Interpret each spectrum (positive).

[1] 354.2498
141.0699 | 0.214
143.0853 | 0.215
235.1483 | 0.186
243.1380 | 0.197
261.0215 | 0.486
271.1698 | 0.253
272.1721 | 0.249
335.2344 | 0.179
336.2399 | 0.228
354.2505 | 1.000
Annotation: C24H33O2+; most likely C24H36O4 as [M+H-2H2O]+. No structure assigned. The selected precursor is its M+1 isotope peak. Retention 5.8 min.

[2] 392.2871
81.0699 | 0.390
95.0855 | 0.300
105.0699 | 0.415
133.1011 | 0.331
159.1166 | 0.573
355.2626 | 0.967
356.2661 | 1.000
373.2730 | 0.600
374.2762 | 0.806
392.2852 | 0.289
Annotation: C24H39O4+; most likely C24H40O5 as [M+H-H2O]+. No structure assigned. The selected precursor is its M+1 isotope peak. Retention 5.8 min.

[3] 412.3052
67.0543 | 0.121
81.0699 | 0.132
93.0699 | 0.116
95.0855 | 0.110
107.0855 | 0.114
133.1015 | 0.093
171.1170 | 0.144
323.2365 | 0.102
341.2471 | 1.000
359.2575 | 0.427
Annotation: Tentatively Norcholic acid, CC(CC(=O)O)C1CCC2C3C(O)CC4CC(O)CCC4(C)C3CC(O)C12C (C23H38O5, [M+NH4]+). Retention 5.8 min.
Structure candidates for C23H38O5 [M+NH4]+, most likely first: Norcholic acid, CC(CC(=O)O)C1CCC2C3C(O)CC4CC(O)CCC4(C)C3CC(O)C12C, p=51% | CC(CCC(=O)O)C1CCC2C1C(O)CC1C2C(O)CC2CC(O)CCC21C, p=8% | CC(CCC(=O)O)C1CCC2C3C(O)CC4CC(O)CCC4C3CC(O)C12C, p=5% | Noravicholic acid, CC(CC(=O)O)C1C(O)CC2C3C(O)CC4CC(O)CCC4(C)C3CCC21C, p=4% | CC(CCC(=O)O)C1C(O)CC2C1CCC1C2C(O)CC2CC(O)CCC21C, p=4% | other, p=28%
Peak formulas, by exact mass: 67.0543 C5H7+ | 81.0699 C6H9+ | 93.0699 C7H9+ | 95.0855 C7H11+ | 107.0855 C8H11+ | 133.1015 C10H13+ | 171.1170 C13H15+ | 323.2365 C23H31O+ loss of H11NO4 | 341.2471 C23H33O2+ loss of H9NO3 | 359.2575 C23H35O3+ loss of 2 H2O + NH3

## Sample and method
Organism or sample type: Mus musculus
Instrument: Q Exactive
Extract: 70% methanol
Material: cecum
Study: BAAT knockout mouse metabolome
Keywords: Mouse, bile acid, BAAT
